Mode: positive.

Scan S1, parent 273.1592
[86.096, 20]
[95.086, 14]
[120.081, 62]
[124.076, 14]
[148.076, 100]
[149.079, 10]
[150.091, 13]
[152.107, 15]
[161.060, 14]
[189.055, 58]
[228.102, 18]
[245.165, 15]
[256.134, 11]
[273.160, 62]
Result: Ion formula probably C16H21N2O2+. A better scan would help confirm this. Observed at 3.6 min.
Peak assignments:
86.096: C5H12N+
95.086: C7H11+
120.081: C8H10N+
124.076: C7H10NO+
148.076: C9H10NO+
150.091: C9H12NO+
152.107: C9H14NO+
161.060: C10H9O2+
228.102: C14H14NO2+ loss of C2H7N
245.165: C15H21N2O+ loss of CO
256.134: C16H18NO2+ loss of NH3
273.160: C16H21N2O2+ (precursor)

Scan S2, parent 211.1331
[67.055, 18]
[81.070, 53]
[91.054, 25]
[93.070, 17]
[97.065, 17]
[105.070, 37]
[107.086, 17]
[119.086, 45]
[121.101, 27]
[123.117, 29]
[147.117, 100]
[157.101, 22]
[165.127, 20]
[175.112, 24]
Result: Tentatively the lipid FA 12:2;O2 (C12H20O4, [M+H-H2O]+). Observed at 3.6 min.
Peak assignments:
67.055: C5H7+
81.070: C6H9+
91.054: C7H7+
93.070: C7H9+
97.065: C6H9O+
105.070: C8H9+
107.086: C8H11+
119.086: C9H11+ loss of C3H8O3
121.101: C9H13+ loss of C3H6O3
123.117: C9H15+ loss of C3H4O3
147.117: C11H15+ loss of CH2O2 + H2O
157.101: C12H13+ loss of 3 H2O
165.127: C11H17O+ loss of CH2O2
175.112: C12H15O+ loss of 2 H2O

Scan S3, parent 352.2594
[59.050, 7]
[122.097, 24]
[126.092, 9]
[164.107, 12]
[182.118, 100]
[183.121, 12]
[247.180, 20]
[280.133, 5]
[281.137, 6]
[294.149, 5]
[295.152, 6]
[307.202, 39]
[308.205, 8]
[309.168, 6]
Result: Ion formula probably C19H34N3O3+. Observed at 3.7 min.
Peak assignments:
59.050: C3H7O+
122.097: C8H12N+
126.092: C7H12NO+
164.107: C10H14NO+
182.118: C10H16NO2+
247.180: C15H23N2O+
307.202: C17H27N2O3+ loss of C2H7N

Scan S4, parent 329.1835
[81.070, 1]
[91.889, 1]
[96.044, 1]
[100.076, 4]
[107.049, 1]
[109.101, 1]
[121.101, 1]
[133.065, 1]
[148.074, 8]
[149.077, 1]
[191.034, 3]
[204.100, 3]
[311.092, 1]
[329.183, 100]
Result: Ion formula probably C17H26N2NaO3+. Observed at 3.7 min.
Peak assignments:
81.070: C6H9+
96.044: C5H6NO+
100.076: C5H10NO+
107.049: C7H7O+
109.101: C8H13+
121.101: C9H13+
133.065: C9H9O+
148.074: C7H11NNaO+
204.100: C10H15NNaO2+
329.183: C17H26N2NaO3+ (precursor)

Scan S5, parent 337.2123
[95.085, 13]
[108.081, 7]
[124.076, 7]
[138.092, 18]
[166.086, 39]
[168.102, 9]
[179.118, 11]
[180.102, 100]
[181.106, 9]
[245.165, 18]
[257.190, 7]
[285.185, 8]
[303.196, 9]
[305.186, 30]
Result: Precursor loses CH4O to 305.186. Low-mass fragments fit 138.092 C8H12NO+, 124.076 C7H10NO+, 108.081 C7H10N+, 95.085 C7H11+. Ranked ion formulas (unconfirmed): C18H29N2O4+ 0.47. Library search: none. Observed at 3.7 min.

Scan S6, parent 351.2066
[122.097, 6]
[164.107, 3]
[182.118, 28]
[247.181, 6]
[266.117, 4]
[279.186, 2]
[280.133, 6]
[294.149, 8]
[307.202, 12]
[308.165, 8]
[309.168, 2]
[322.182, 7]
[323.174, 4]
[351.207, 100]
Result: Likely vinpocetine, CCOC(=O)C1=CC2(CC)CCCN3CCc4c(n1c1ccccc41)C32 (C22H26N2O2, [M+H]+). Class: Eburnan-type alkaloids. Observed at 3.7 min.
Chance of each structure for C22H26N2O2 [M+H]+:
vinpocetine, CCOC(=O)C1=CC2(CC)CCCN3CCc4c(n1c1ccccc41)C32: 0.76
CCOC(=O)C1=CC2C(CC)CCN3CCc4c(n1c1ccccc41)C23: 0.11
something else: 0.13
Peak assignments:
122.097: C8H12N+
164.107: C10H14NO+
182.118: C10H16NO2+
247.181: C15H23N2O+
266.117: C17H16NO2+ loss of C5H11N
279.186: C19H23N2+ from *C1=CC2(CC)CCCN3CCc4c(n1c1ccccc41)C32
280.133: C18H18NO2+ loss of C4H9N
294.149: C19H20NO2+ loss of C3H7N
308.165: C20H22NO2+ loss of C2H5N
322.182: C21H24NO2+ loss of CH3N
351.207: C22H27N2O2+ (precursor)

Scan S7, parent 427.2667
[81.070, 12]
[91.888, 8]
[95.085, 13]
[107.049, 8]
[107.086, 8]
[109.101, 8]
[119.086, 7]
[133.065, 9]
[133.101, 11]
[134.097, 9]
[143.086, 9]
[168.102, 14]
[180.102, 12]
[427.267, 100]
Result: Ion formula probably C21H40NaO7+. This ion alone may not settle the call. Observed at 3.7 min.
Peak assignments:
81.070: C6H9+
95.085: C7H11+
107.049: C7H7O+
107.086: C8H11+
109.101: C8H13+
119.086: C9H11+
133.065: C9H9O+
133.101: C10H13+
143.086: C11H11+
427.267: C21H40NaO7+ (precursor)

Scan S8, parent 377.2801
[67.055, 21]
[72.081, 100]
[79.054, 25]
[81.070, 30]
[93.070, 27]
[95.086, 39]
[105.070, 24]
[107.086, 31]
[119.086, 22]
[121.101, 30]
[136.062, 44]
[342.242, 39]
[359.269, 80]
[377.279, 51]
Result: Ion formula probably C22H37N2O3+. Observed at 3.7 min.
Peak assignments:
67.055: C5H7+
72.081: C4H10N+
79.054: C6H7+
81.070: C6H9+
93.070: C7H9+
95.086: C7H11+
105.070: C8H9+
107.086: C8H11+
119.086: C9H11+
121.101: C9H13+
342.242: C22H32NO2+ loss of H2O + NH3
359.269: C22H35N2O2+ loss of H2O
377.279: C22H37N2O3+ (precursor)

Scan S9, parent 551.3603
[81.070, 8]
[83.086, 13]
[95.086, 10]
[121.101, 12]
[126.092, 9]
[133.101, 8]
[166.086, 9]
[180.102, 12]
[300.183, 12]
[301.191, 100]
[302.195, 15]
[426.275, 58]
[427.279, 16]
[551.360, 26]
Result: Low-mass fragments fit 133.101 C10H13+, 126.092 C7H12NO+, 121.101 C9H13+, 95.086 C7H11+, 83.086 C6H11+, 81.070 C6H9+. Ranked ion formulas (unconfirmed): C32H47N4O4+ 0.11. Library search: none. Observed at 3.7 min.

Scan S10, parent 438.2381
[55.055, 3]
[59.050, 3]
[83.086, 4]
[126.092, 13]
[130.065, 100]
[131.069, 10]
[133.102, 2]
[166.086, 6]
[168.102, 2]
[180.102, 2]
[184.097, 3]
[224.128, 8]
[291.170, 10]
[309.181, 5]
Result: Ion C25H32N3O4+, likely [M+H]+ of C25H31N3O4; structure open. Observed at 3.7 min.
Peak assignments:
83.086: C6H11+
126.092: C7H12NO+
130.065: C9H8N+
166.086: C9H12NO2+
224.128: C12H18NO3+
291.170: C16H23N2O3+
309.181: C16H25N2O4+

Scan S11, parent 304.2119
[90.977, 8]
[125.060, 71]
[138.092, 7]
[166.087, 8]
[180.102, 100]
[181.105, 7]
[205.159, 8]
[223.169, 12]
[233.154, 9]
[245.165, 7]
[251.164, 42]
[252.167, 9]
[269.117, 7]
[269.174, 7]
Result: Ion formula probably C15H30NO5+. Observed at 3.7 min.
Chance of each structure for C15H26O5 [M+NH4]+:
7-oxopentadecanedioic acid, O=C(O)CCCCCCCC(=O)CCCCCC(=O)O: 0.16
something else: 0.84
Peak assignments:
125.060: C7H9O2+
166.087: C9H12NO2+
205.159: C14H21O+ loss of CH9NO4
223.169: C14H23O2+ loss of CH7NO3
233.154: C15H21O2+ loss of H9NO3
251.164: C15H23O3+ loss of 2 H2O + NH3
269.174: C15H25O4+ loss of H2O + NH3

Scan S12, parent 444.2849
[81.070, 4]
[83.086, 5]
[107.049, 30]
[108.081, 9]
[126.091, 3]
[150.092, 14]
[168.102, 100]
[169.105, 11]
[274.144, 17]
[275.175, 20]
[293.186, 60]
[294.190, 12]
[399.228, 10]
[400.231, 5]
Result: Ion formula probably C25H38N3O4+. Observed at 3.8 min.
Peak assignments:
83.086: C6H11+
107.049: C7H7O+
108.081: C7H10N+
150.092: C9H12NO+
168.102: C9H14NO2+
274.144: C16H20NO3+
275.175: C16H23N2O2+
293.186: C16H25N2O3+
399.228: C23H31N2O4+ loss of C2H7N

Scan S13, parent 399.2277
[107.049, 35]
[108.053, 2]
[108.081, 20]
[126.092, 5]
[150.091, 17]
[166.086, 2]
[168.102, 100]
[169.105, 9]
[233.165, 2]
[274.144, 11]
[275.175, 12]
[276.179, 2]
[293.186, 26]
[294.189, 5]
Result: Ion C23H31N2O4+, likely [M+H]+ of C23H30N2O4; structure open. Observed at 3.8 min.
Peak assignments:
107.049: C7H7O+
108.081: C7H10N+
126.092: C7H12NO+
150.091: C9H12NO+
168.102: C9H14NO2+
274.144: C16H20NO3+
275.175: C16H23N2O2+
293.186: C16H25N2O3+

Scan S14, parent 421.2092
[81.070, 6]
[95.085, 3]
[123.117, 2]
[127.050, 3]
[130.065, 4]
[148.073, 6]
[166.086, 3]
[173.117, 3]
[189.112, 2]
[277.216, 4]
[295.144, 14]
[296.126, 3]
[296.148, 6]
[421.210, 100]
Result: Ion C23H30N2NaO4+, likely [M+Na]+ of C23H30N2O4; structure open. This ion alone may not settle the call. Observed at 3.8 min.
Peak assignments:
81.070: C6H9+
95.085: C7H11+
123.117: C9H15+
127.050: C5H7N2O2+
130.065: C9H8N+
148.073: C7H11NNaO+
166.086: C9H12NO2+
173.117: C9H17O3+
189.112: C9H17O4+
295.144: C18H19N2O2+
296.126: C16H19NNaO3+
421.210: C23H30N2NaO4+ (precursor)

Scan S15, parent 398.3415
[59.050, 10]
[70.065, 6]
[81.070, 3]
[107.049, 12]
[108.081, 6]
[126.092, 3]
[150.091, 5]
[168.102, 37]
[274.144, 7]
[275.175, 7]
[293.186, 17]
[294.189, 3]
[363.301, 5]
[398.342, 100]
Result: Ion formula probably C27H44NO+. This ion alone may not settle the call. Observed at 3.9 min.

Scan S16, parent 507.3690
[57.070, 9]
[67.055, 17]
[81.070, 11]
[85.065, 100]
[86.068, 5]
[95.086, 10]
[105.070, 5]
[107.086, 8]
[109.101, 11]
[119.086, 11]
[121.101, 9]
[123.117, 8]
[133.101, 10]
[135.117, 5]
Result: Ion C30H51O6+, likely [M+H]+ of C30H50O6; structure open. Observed at 3.9 min.
Peak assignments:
57.070: C4H9+
67.055: C5H7+
81.070: C6H9+
85.065: C5H9O+
95.086: C7H11+
105.070: C8H9+
107.086: C8H11+
109.101: C8H13+
119.086: C9H11+
121.101: C9H13+
123.117: C9H15+
133.101: C10H13+
135.117: C10H15+

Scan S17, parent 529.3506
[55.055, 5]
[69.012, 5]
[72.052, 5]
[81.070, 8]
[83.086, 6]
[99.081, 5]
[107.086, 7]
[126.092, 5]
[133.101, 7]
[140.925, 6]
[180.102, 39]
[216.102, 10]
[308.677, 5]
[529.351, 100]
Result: Ion formula probably C30H50NaO6+. This ion alone may not settle the call. Observed at 3.9 min.

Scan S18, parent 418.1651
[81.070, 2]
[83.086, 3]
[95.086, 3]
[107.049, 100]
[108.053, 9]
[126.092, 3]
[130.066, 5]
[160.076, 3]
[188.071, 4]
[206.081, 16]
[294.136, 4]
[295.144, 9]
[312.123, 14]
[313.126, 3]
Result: Low-mass fragments fit 130.066 C9H8N+, 107.049 C7H7O+. Formula: undetermined. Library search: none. Observed at 3.9 min.

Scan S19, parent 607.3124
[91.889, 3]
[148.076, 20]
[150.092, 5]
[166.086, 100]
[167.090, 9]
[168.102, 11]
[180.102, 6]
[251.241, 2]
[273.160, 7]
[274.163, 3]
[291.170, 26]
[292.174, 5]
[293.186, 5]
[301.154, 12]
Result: Ion formula probably C33H43N4O7+. Class: Tetrapyrroles and derivatives. Observed at 3.9 min.
Peak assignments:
148.076: C9H10NO+
150.092: C9H12NO+
166.086: C9H12NO2+
168.102: C9H14NO2+
180.102: C10H14NO2+
273.160: C16H21N2O2+
291.170: C16H23N2O3+
293.186: C16H25N2O3+
301.154: C17H21N2O3+

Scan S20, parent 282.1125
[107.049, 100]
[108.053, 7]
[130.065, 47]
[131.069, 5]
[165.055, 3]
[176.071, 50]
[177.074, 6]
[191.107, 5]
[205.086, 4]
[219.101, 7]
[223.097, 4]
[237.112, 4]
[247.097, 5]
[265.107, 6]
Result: Ion C17H16NO3+, likely [M+H]+ of C17H15NO3; structure open. Observed at 3.9 min.
Peak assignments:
107.049: C7H7O+
130.065: C9H8N+
176.071: C10H10NO2+
205.086: C12H13O3+ loss of C5H3N

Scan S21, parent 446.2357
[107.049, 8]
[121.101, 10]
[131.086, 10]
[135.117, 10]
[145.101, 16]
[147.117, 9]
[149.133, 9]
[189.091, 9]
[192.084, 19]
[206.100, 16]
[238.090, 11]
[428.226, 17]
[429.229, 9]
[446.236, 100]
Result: Ion formula probably C25H36NO4S+. Observed at 4.0 min.
Peak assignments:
107.049: C7H7O+
121.101: C9H13+
131.086: C10H11+
135.117: C10H15+
145.101: C11H13+
147.117: C11H15+
149.133: C11H17+
189.091: C12H13O2+
192.084: C11H14NS+
206.100: C12H16NS+
238.090: C12H16NO2S+
428.226: C25H34NO3S+ loss of H2O
446.236: C25H36NO4S+ (precursor)

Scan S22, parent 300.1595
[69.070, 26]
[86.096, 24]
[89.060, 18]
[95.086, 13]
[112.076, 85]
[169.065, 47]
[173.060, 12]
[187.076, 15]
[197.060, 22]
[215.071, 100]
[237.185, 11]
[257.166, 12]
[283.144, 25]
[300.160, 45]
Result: [M+H]+ of C18H21NO3; best candidate, uncertain: O=C(C=CC=CC=Cc1ccc(O)c(O)c1)N1CCCCC1. Observed at 4.0 min.
Chance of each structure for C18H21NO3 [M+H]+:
O=C(C=CC=CC=Cc1ccc(O)c(O)c1)N1CCCCC1: 0.53
something else: 0.47
Peak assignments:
69.070: C5H9+
86.096: C5H12N+
95.086: C7H11+
112.076: C6H10NO+
169.065: C12H9O+
173.060: C11H9O2+
187.076: C12H11O2+
197.060: C13H9O2+
215.071: C13H11O3+ loss of C5H11N
300.160: C18H22NO3+ (precursor)

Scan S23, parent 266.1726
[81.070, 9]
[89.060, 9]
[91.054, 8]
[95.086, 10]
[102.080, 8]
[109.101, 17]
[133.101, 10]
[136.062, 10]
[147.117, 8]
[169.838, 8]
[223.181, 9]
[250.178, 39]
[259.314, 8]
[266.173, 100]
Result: The ion is C13H25NNaO3+. This ion alone may not settle the call. Observed at 4.0 min.

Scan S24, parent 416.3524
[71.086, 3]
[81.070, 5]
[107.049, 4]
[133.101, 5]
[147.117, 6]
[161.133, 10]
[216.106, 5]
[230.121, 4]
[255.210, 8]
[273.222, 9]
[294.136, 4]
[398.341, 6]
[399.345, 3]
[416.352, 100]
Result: Likely Tomatidine, CC1CCC2(NC1)OC1CC3C4CCC5CC(O)CCC5(C)C4CCC3(C)C1C2C (C27H45NO2, [M+H]+). Observed at 4.0 min.
Chance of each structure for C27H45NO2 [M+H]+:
Tomatidine, CC1CCC2(NC1)OC1CC3C4CCC5CC(O)CCC5(C)C4CCC3(C)C1C2C: 0.78
COC1CCC2C(CCC3C2CCC2(C)C3CC3OC4(CCC(C)CN4)C(C)C32)C1: 0.04
something else: 0.18
Peak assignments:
71.086: C5H11+
81.070: C6H9+
107.049: C7H7O+
133.101: C10H13+
147.117: C11H15+
161.133: C12H17+
255.210: C19H27+
273.222: C19H29O+
398.341: C27H44NO+ loss of H2O
416.352: C27H46NO2+ (precursor)

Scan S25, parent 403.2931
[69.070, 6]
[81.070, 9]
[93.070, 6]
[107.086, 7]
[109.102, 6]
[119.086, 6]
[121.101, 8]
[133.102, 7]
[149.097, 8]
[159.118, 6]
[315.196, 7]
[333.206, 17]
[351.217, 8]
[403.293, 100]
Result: Ion C22H40N2NaO3+, likely [M+Na]+ of C22H40N2O3; structure open. This ion alone may not settle the call. Observed at 4.1 min.
Peak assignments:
69.070: C5H9+
81.070: C6H9+
93.070: C7H9+
107.086: C8H11+
109.102: C8H13+
119.086: C9H11+
121.101: C9H13+
133.102: C10H13+
149.097: C10H13O+
159.118: C12H15+
403.293: C22H40N2NaO3+ (precursor)

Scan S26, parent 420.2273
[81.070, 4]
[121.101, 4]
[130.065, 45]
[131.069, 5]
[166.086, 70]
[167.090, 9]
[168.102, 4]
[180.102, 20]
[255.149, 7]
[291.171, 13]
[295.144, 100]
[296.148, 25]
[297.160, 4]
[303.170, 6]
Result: Ion formula probably C25H30N3O3+. Observed at 4.2 min.
Peak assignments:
81.070: C6H9+
121.101: C9H13+
130.065: C9H8N+
166.086: C9H12NO2+
168.102: C9H14NO2+
180.102: C10H14NO2+
255.149: C16H19N2O+
291.171: C16H23N2O3+
295.144: C18H19N2O2+
297.160: C18H21N2O2+
303.170: C17H23N2O3+

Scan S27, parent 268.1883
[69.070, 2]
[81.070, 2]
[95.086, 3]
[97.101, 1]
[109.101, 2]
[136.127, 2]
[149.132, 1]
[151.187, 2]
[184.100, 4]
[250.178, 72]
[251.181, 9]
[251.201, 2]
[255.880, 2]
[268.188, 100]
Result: Precursor loses H2O to 250.178. Ranked ion formulas (unconfirmed): C13H27NNaO3+ 0.16. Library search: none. Observed at 4.2 min.

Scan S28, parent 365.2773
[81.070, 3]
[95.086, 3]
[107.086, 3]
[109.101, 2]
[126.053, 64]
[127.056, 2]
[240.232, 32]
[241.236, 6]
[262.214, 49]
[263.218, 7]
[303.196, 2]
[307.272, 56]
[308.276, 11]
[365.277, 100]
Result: Likely Lauramidopropyl betaine, CCCCCCCCCCCC(=O)NCCC[N+](C)(C)CC(=O)[O-] or a close isomer (C19H38N2O3, [M+Na]+). Observed at 4.2 min.
Chance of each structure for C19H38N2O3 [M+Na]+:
Lauramidopropyl betaine, CCCCCCCCCCCC(=O)NCCC[N+](C)(C)CC(=O)[O-]: 0.83
something else: 0.17
Peak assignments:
81.070: C6H9+
95.086: C7H11+
107.086: C8H11+
126.053: C4H9NNaO2+
240.232: C15H30NO+
262.214: C15H29NNaO+
307.272: C17H36N2NaO+ loss of C2H2O2
365.277: C19H38N2NaO3+ (precursor)

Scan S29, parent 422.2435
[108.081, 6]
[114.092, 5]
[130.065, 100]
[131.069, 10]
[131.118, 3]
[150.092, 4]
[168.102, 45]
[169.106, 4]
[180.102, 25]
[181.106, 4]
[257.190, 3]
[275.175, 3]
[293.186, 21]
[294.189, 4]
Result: Ion C25H32N3O3+, likely [M+H]+ of C25H31N3O3; structure open. Observed at 4.2 min.
Peak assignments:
108.081: C7H10N+
114.092: C6H12NO+
130.065: C9H8N+
150.092: C9H12NO+
168.102: C9H14NO2+
180.102: C10H14NO2+
293.186: C16H25N2O3+

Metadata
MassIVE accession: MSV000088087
